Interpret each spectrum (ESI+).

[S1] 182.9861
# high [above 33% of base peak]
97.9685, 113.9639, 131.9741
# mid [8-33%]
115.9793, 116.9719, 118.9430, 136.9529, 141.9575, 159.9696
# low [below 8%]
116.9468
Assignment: Likely inorganic or metal-containing ion. Elutes at 0.2 min.

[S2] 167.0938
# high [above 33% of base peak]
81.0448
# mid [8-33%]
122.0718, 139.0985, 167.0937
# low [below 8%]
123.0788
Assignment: Mass differences fit CO to 139.0985, CH3NO to 122.0718. [M+H]+ of C7H10N4O; best candidate, uncertain: 4-amino-5-formamidomethyl-2-methylpyrimidine, Cc1ncc(CNC=O)c(N)n1. Likely class: Diazines. Elutes at 0.3 min.
Possible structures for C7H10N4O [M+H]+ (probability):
  4-amino-5-formamidomethyl-2-methylpyrimidine, Cc1ncc(CNC=O)c(N)n1, p=65%
  none of these, p=35%

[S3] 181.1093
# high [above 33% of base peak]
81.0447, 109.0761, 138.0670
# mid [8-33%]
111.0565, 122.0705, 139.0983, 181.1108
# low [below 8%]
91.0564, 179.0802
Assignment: Mass differences fit C2H2O to 139.0983. [M+H]+ of C8H12N4O; best candidate, uncertain: N-[(4-amino-2-methylpyrimidin-5-yl)methyl]acetamide, CC(=O)NCc1cnc(C)nc1N. Elutes at 0.4 min.
Possible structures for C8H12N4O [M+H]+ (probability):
  N-[(4-amino-2-methylpyrimidin-5-yl)methyl]acetamide, CC(=O)NCc1cnc(C)nc1N, p=52%
  none of these, p=48%

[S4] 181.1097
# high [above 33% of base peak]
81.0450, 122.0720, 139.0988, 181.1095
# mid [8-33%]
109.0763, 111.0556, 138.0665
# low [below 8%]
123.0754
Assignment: Mass differences fit C2H2O to 139.0988. [M+H]+ of C8H12N4O; best candidate, uncertain: N-[(4-amino-2-methylpyrimidin-5-yl)methyl]acetamide, CC(=O)NCc1cnc(C)nc1N. Likely class: Diazines. Elutes at 0.4 min.
Possible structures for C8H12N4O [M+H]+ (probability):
  N-[(4-amino-2-methylpyrimidin-5-yl)methyl]acetamide, CC(=O)NCc1cnc(C)nc1N, p=57%
  none of these, p=43%

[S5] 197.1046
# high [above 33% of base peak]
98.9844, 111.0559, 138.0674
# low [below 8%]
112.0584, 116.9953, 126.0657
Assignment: Best ion formula, uncertain: C8H13N4O2+. Elutes at 0.5 min.

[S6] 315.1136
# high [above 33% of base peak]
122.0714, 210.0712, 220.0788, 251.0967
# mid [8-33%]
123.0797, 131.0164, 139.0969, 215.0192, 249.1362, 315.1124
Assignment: Mass differences fit CH2O2 + H2O to 251.0967. Best ion formula, uncertain: C12H19N4O4S+. Elutes at 0.5 min.
Possible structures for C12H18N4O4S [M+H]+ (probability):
  CC(=C(CCO)S(=O)O)N(C=O)Cc1cnc(C)nc1N, p=12%
  none of these, p=88%

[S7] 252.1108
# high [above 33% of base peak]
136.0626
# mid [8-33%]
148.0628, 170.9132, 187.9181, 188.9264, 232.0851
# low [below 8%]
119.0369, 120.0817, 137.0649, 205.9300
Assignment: Ion C10H14N5O3+, likely [M+H]+ of C10H13N5O3; structure open. Elutes at 0.7 min.
Possible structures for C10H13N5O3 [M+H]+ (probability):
  cordycepin, Nc1ncnc2c1ncn2C1OC(CO)CC1O, p=7%
  5'-deoxyadenosine, CC1OC(n2cnc3c(N)ncnc32)C(O)C1O, p=4%
  none of these, p=89%

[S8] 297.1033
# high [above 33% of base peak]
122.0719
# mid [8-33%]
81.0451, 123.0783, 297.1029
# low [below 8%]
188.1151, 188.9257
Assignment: Best ion formula, uncertain: C12H17N4O3S+. Elutes at 0.8 min.

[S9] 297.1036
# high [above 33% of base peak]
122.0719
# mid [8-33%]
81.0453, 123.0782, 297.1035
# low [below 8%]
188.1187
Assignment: Best ion formula, uncertain: C12H17N4O3S+. Elutes at 0.8 min.

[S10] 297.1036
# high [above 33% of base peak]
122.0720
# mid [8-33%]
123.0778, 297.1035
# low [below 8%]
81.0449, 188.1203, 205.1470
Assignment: Best ion formula, uncertain: C12H17N4O3S+. Elutes at 0.8 min.

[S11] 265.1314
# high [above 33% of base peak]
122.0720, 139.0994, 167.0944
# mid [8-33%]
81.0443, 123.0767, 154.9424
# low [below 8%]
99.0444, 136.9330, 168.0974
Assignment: Ion C12H17N4O3+, likely [M+H]+ of C12H16N4O3; structure open. Elutes at 1.1 min.

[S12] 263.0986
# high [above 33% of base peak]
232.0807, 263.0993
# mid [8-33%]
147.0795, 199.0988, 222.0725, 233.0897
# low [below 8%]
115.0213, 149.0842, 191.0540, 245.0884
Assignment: Mass differences fit H2O to 245.0884, CH2O to 233.0897. Likely Thiochrome, CC1=C(CCO)SC2=Nc3nc(C)ncc3CN21 (C12H14N4OS, [M+H]+). Likely class: Diazines. Elutes at 1.9 min.
Possible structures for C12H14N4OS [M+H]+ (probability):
  Thiochrome, CC1=C(CCO)SC2=Nc3nc(C)ncc3CN21, p=75%
  none of these, p=25%

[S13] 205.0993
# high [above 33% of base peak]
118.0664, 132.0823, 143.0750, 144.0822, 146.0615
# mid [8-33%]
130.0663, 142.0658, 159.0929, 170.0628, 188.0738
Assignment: Mass differences fit NH3 to 188.0738, H2O + NH3 to 170.0628, CH2O2 to 159.0929, C2H5NO2 to 130.0663. Likely Tryptophan, NC(Cc1c[nH]c2ccccc12)C(=O)O (C11H12N2O2, [M+H]+). Likely class: Indoles and derivatives. Elutes at 2.2 min.
Possible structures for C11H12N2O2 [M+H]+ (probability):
  Tryptophan, NC(Cc1c[nH]c2ccccc12)C(=O)O, p=72%
  none of these, p=28%

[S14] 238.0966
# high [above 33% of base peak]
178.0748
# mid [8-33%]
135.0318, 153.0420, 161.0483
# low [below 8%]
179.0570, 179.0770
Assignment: Mass differences fit C2H4O2 to 178.0748. Ion C9H12N5O3+, likely [M+H]+ of C9H11N5O3; structure open. Elutes at 2.4 min.

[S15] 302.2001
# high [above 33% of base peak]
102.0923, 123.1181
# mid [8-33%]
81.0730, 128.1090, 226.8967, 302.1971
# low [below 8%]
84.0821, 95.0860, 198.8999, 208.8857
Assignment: Best ion formula, uncertain: C15H28NO5+. This scan alone may not settle the call. Elutes at 2.5 min.
Possible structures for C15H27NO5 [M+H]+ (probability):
  CC1(C)CC(OC(=O)CCC(=O)O)CC(C)(C)N1CCO, p=40%
  CC1(C)CC(O)CC(C)(C)N1CCOC(=O)CCC(=O)O, p=3%
  none of these, p=57%

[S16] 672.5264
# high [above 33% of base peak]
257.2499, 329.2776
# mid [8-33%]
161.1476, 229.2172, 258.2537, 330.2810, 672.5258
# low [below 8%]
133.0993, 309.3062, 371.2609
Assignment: Best ion formula, uncertain: C34H74NO11+. This scan alone may not settle the call. Elutes at 8.0 min.

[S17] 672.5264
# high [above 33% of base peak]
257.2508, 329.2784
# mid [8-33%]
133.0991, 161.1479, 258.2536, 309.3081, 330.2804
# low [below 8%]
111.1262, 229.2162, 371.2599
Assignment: Best ion formula, uncertain: C34H74NO11+. This scan alone may not settle the call. Elutes at 8.1 min.

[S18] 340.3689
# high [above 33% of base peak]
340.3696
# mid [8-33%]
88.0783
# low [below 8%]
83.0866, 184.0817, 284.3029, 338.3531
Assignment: Best ion formula, uncertain: C21H46N3+. Elutes at 9.6 min.

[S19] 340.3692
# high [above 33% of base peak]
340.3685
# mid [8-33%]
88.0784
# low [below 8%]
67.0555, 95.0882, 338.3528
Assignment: Best ion formula, uncertain: C21H46N3+. Elutes at 9.7 min.

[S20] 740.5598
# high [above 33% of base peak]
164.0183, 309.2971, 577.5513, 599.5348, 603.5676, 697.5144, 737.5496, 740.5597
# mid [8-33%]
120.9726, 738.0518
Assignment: Mass differences fit C2H8NO4P to 599.5348. Probably PE O-35:1, C40H80NO7P, as [M+Na]+. Elutes at 10.5 min.

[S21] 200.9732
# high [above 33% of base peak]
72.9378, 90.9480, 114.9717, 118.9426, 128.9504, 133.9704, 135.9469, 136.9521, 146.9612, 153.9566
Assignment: Likely inorganic or metal-containing ion. Elutes at 12.4 min.

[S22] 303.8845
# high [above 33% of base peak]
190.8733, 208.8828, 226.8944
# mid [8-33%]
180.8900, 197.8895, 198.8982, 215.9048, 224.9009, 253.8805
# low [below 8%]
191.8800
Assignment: Likely inorganic or metal-containing ion. Elutes at 12.5 min.

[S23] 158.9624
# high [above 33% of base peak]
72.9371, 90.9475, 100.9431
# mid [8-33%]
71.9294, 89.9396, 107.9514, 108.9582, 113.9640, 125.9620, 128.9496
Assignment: Likely inorganic or metal-containing ion. Elutes at 12.5 min.

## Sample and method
Species: Leptospira
Mass spectrometer: maXis
Method: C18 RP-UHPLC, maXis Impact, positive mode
Extract: 10 mL culture volume extracted
Medium: EMJH
